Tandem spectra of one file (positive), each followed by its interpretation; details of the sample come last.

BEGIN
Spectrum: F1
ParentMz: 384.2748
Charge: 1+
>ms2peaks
	57.070   16 <C4H9+>
	70.066   100 <C4H8N+>
	71.086   13 <C5H11+>
	80.940   5
	85.102   7 <C6H13+>
	116.071   6 <C5H10NO2+>
	188.092   49 <C8H14NO4+ (C13H24O lost)>
	266.249   4 <C17H32NO+ (C4H6O4 lost)>
END
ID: Ion C21H38NO5+, likely [M+H]+ of C21H37NO5; structure open. Likely class: Carboxylic acids and derivatives. tR 9.6 min.

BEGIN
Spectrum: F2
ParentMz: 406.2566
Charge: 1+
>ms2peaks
	70.066   23 <C4H8N+>
	80.986   2
	80.992   5
	80.997   2 <C4HO2+>
	108.131   2
	316.226   4 <C18H31NNaO2+ (C3H6O3 lost)>
	334.237   16
	361.251   2
	406.257   100 <C21H37NNaO5+ precursor>
END
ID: Ion C21H37NNaO5+, likely [M+Na]+ of C21H37NO5; structure open. Likely class: Carboxylic acids and derivatives. This ion alone may not settle the call. tR 9.6 min.

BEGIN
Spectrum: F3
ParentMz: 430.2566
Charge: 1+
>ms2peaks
	70.066   3 <C4H8N+>
	81.070   4 <C6H9+>
	83.086   2 <C6H11+>
	95.086   9 <C7H11+>
	109.101   2 <C8H13+>
	221.191   11 <C15H25O+>
	276.085   2 <C12H15NNaO5+ (C11H22 lost)>
	340.226   2
	358.236   21 <C20H33NNaO3+ (C3H4O2 lost)>
	430.257   100 <C23H37NNaO5+ precursor>
END
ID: Best ion formula, uncertain: C23H37NNaO5+. tR 9.6 min.

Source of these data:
Organism or sample type: Cyanobacteria
Acquired on: Q Exactive
Preparation in this study: Crude extract and SPE fractions of cyanobacterium; C18 Kinetex 100 x 2.1 mm 1.6 um column; Q Exactive positive mode data-dependent MS2 with varying top-N; 5 uL injection.
Method: Q Exactive positive, data-dependent top 12
Project: Cyanobacteria 2286 metabolomics on Q Exactive
Tags: Cyanobacteria
